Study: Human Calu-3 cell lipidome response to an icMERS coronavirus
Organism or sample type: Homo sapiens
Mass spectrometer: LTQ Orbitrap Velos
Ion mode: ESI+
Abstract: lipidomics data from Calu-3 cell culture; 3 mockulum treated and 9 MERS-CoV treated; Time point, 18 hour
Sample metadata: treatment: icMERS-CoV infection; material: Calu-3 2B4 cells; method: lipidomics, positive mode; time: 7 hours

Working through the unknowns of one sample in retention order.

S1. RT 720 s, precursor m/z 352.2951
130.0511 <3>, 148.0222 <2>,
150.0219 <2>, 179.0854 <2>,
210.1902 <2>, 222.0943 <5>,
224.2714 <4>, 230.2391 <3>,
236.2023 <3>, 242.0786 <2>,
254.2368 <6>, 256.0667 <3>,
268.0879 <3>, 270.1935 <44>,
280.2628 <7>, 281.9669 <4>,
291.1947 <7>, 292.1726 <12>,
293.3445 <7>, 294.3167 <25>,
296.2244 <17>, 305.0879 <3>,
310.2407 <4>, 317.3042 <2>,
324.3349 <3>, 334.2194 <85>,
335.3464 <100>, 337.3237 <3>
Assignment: Tentative composition C20H38N3O2+. A better scan would help confirm this. Much of the strong signal is not assigned to this ion.

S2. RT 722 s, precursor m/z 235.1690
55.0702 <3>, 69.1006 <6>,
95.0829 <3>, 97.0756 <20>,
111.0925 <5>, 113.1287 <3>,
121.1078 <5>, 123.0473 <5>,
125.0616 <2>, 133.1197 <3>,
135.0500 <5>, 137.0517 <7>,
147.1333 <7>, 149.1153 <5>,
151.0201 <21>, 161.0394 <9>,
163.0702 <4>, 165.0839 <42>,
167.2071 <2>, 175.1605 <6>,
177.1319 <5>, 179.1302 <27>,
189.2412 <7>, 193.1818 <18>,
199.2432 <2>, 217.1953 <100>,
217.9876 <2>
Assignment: Ion formula C15H23O2+; adduct and structure open. A better scan would help confirm this. Much of the strong signal is not assigned to this ion.

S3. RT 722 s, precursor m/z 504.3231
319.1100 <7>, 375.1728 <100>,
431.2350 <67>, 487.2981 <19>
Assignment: Tentative composition C29H47NO4P+. Confidence 0.59.
Ranked candidates for C29H43O4P [M+NH4]+: CC(C)(C)c1cc2c(c(C(C)(C)C)c1)OP(=O)(O)Oc1c(cc(C(C)(C)C)cc1C(C)(C)C)C2: 0.47; other: 0.53
Assigned peaks: m/z 319.1100 C17H20O4P+; m/z 375.1728 C21H28O4P+; m/z 431.2350 C25H36O4P+; m/z 487.2981 C29H44O4P+

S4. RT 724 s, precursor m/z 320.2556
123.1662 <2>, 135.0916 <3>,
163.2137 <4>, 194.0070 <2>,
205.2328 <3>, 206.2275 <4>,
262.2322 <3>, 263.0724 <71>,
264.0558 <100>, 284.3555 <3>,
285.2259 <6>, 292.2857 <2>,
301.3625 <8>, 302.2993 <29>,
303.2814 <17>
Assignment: Tentative composition C18H35NNaO2+. This ion alone may not settle the call. Much of the strong signal is not assigned to this ion.

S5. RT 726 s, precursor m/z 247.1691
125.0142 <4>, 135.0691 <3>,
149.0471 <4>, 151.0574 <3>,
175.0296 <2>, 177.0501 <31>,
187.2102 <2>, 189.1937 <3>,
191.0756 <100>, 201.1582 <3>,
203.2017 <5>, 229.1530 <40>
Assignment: Ion formula C16H23O2+; adduct and structure open. A better scan would help confirm this. Much of the strong signal is not assigned to this ion.

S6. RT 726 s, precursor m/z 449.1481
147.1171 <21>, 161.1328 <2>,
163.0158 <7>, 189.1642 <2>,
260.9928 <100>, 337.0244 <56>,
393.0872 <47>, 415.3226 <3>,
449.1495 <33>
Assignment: Neutral losses: C4H8 to 393.0872. Low-mass fragments fit 147.1171 C11H15+. Candidate ion formulas, none certain: C19H31O8P2+, score 0.36; C24H27NaO5P+, score 0.08.

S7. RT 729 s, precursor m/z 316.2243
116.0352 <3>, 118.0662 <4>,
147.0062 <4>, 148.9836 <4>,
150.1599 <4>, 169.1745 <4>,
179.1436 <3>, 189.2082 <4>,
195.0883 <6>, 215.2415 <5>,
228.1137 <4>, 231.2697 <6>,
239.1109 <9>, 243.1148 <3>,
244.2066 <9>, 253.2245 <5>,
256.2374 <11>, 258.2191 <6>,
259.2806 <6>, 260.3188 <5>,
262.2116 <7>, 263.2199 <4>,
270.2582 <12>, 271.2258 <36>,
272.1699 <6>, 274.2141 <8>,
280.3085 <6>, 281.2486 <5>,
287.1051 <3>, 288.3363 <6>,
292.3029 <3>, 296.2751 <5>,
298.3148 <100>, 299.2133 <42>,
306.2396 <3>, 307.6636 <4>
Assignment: Tentative composition C18H31NNaO2+. This ion alone may not settle the call. Much of the strong signal is not assigned to this ion.

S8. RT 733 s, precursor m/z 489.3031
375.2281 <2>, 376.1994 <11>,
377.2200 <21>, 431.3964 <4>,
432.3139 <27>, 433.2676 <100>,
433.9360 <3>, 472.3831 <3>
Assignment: Tentative composition C29H44O4P+. The selected precursor is its M+2 isotope peak. Confidence 0.59.

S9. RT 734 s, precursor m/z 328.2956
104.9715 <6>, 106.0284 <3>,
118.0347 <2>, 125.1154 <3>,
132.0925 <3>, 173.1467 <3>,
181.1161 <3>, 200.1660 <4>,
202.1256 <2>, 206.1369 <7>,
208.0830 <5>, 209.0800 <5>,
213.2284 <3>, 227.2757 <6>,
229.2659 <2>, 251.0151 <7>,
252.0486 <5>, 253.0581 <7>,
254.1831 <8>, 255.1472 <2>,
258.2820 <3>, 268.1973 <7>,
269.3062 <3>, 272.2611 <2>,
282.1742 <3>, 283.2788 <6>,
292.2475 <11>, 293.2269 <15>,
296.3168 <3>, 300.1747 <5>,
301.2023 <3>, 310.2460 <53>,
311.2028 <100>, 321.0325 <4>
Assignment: Tentative composition C18H38N3O2+. A better scan would help confirm this. Much of the strong signal is not assigned to this ion.

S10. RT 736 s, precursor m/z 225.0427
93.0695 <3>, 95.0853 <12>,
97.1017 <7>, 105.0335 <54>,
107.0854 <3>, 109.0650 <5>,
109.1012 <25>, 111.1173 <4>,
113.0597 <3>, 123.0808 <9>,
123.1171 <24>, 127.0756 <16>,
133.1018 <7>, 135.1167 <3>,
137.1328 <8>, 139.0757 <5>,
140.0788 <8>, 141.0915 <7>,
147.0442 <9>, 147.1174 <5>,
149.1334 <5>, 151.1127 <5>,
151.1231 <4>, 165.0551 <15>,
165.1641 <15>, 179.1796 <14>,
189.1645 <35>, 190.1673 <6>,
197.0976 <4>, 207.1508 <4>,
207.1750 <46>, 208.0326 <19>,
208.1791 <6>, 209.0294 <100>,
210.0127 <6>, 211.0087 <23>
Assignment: Low-mass fragments fit 127.0756 C7H11O2+.

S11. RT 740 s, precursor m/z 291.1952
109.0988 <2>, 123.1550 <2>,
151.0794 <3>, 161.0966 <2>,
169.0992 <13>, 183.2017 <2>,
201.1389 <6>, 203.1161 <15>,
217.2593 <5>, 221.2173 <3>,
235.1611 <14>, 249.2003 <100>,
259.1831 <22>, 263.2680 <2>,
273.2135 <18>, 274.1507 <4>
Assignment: Ion formula C18H27O3+; adduct and structure open. A better scan would help confirm this. Much of the strong signal is not assigned to this ion.

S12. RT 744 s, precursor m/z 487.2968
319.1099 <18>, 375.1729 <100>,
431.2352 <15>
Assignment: Tentatively CC(C)(C)c1cc2c(c(C(C)(C)C)c1)OP(=O)(O)Oc1c(cc(C(C)(C)C)cc1C(C)(C)C)C2 (C29H43O4P, [M+H]+). Confidence 0.54.
Ranked candidates for C29H43O4P [M+H]+: CC(C)(C)c1cc2c(c(C(C)(C)C)c1)OP(=O)(O)Oc1c(cc(C(C)(C)C)cc1C(C)(C)C)C2: 0.54; CC(C)(C)c1ccc2c(C(C)(C)C)c1Cc1c(C(C)(C)C)ccc(c1C(C)(C)C)OP(=O)(O)O2: 0.04; COP1(=O)Oc2c(cc(C(C)(C)C)cc2C(C)(C)C)-c2cc(C(C)(C)C)cc(C(C)(C)C)c2O1: 0.04; CC(C)(C)c1cc2c(c(C(C)(C)C)c1)Cc1c(cc(C(C)(C)C)cc1C(C)(C)C)OP(=O)(O)O2: 0.04; other: 0.34
Assigned peaks: m/z 319.1099 C17H20O4P+; m/z 375.1729 C21H28O4P+; m/z 431.2352 C25H36O4P+

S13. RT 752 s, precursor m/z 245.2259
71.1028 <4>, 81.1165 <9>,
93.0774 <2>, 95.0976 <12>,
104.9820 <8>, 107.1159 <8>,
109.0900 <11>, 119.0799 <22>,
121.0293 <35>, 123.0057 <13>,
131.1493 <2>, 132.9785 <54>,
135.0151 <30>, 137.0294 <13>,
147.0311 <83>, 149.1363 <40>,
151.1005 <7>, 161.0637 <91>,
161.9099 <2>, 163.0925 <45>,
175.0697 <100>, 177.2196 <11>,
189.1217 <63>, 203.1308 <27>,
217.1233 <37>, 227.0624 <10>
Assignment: Ion formula C18H29+; adduct and structure open. A better scan would help confirm this. Much of the strong signal is not assigned to this ion.

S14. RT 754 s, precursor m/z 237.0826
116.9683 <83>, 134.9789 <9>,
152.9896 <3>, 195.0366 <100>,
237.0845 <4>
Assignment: Reads as calcium adduct ion (CaC8H21O3S+). Confidence 0.93.

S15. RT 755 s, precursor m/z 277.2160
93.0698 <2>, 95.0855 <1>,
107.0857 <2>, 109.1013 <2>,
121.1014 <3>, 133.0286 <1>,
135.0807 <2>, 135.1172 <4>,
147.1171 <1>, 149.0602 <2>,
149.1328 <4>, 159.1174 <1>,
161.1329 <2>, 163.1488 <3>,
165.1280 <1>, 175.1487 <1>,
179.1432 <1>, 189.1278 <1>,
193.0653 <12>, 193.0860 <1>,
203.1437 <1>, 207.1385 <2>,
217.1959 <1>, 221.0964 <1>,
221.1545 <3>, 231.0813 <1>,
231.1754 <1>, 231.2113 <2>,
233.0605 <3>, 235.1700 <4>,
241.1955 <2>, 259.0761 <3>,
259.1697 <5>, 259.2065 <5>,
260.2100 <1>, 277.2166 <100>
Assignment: Ion formula C18H29O2+; adduct and structure open. Confidence 1.00.
Assigned peaks: m/z 93.0698 C7H9+; m/z 95.0855 C7H11+; m/z 107.0857 C8H11+; m/z 109.1013 C8H13+; m/z 121.1014 C9H13+; m/z 135.0807 C9H11O+; m/z 135.1172 C10H15+; m/z 147.1171 C11H15+; m/z 149.0602 C9H9O2+; m/z 149.1328 C11H17+; m/z 159.1174 C12H15+; m/z 161.1329 C12H17+; m/z 163.1488 C12H19+; m/z 165.1280 C11H17O+; m/z 175.1487 C13H19+; m/z 179.1432 C12H19O+; m/z 189.1278 C13H17O+; m/z 203.1437 C14H19O+; m/z 207.1385 C13H19O2+; m/z 217.1959 C16H25+; m/z 221.1545 C14H21O2+; m/z 231.1754 C16H23O+; m/z 231.2113 C17H27+; m/z 235.1700 C15H23O2+; m/z 241.1955 C18H25+; m/z 259.2065 C18H27O+; m/z 277.2166 precursor
